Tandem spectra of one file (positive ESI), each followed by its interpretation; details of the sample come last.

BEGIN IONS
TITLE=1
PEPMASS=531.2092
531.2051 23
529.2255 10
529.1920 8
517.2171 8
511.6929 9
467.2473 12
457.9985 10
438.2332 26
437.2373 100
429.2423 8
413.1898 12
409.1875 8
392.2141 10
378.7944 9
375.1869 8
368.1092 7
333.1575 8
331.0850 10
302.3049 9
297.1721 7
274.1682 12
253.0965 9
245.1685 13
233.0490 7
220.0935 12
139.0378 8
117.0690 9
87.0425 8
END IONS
Fragments with one fitting formula: 117.0690 C9H9+. RT = 2.5 min

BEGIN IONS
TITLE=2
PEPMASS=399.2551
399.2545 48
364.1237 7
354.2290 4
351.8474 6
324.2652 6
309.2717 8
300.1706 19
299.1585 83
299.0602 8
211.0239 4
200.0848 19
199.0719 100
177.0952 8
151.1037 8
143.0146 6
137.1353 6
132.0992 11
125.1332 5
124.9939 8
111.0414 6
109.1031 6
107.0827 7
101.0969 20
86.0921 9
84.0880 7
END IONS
Fragments with one fitting formula: 125.1332 C9H17+, 101.0969 C6H13O+. RT = 8.1 min

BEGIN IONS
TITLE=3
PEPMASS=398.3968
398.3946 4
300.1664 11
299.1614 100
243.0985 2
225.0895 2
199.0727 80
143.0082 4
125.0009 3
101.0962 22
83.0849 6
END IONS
Tentative composition C25H52NO2+. A better scan would help confirm this. Much of the strong signal is not assigned to this ion. RT = 8.9 min

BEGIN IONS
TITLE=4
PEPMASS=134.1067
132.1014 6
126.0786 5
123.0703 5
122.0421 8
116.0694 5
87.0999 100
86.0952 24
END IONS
Unassigned. RT = 0.5 min

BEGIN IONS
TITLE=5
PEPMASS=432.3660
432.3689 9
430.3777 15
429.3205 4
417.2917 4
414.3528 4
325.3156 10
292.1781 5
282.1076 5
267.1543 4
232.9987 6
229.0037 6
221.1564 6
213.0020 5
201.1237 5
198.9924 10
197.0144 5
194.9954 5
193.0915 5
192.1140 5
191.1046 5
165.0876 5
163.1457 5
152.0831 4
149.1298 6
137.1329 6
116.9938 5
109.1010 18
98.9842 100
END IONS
Fragments with one fitting formula: 137.1329 C10H17+, 109.1010 C8H13+. RT = 8.5 min

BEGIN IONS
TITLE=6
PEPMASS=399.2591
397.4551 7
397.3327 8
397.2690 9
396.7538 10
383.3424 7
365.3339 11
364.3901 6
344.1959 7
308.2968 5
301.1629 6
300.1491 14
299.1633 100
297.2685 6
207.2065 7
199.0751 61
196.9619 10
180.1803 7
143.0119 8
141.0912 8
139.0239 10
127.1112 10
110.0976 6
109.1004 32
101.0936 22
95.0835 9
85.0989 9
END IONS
Fragments with one fitting formula: 141.0912 C8H13O2+, 109.1004 C8H13+. RT = 7.9 min

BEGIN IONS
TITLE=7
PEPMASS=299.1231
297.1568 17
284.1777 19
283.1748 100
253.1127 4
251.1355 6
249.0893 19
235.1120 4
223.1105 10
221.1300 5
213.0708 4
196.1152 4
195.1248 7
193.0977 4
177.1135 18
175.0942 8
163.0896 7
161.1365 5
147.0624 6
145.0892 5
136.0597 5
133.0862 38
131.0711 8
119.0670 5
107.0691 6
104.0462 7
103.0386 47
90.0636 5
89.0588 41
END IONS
Fragments with one fitting formula: 133.0862 C6H13O3+, 107.0691 C4H11O3+, 103.0386 C4H7O3+, 89.0588 C4H9O2+. Often a marker: 133.0862 (polyethylene glycol unit), 89.0588 (polyethylene glycol unit); isomers are possible. RT = 2.4 min

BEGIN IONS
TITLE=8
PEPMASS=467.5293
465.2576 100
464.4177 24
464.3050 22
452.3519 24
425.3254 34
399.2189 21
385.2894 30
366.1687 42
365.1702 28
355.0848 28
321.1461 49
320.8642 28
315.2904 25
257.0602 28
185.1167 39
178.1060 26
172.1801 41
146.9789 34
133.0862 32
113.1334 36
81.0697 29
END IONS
Fragments with one fitting formula: 172.1801 C9H22N3+, 133.0862 C6H13O3+, 81.0697 C6H9+. Often a marker: 133.0862 (polyethylene glycol unit); isomers are possible. RT = 10.3 min

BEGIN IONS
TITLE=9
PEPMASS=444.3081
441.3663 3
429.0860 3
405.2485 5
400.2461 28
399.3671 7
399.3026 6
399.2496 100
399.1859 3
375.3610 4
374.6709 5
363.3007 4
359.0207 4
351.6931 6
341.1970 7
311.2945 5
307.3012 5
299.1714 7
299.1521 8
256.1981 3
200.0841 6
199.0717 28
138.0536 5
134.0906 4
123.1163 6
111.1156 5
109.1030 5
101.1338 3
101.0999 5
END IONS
Mass differences fit C2H7N to 399.2496. Fragments with one fitting formula: 123.1163 C9H15+, 111.1156 C8H15+. RT = 9.1 min

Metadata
Species: Homo sapiens
Acquired on: maXis
Study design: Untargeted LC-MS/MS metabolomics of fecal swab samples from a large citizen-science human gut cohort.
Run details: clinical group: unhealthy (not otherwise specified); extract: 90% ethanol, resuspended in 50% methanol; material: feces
Study: AmericanGut3K dataset
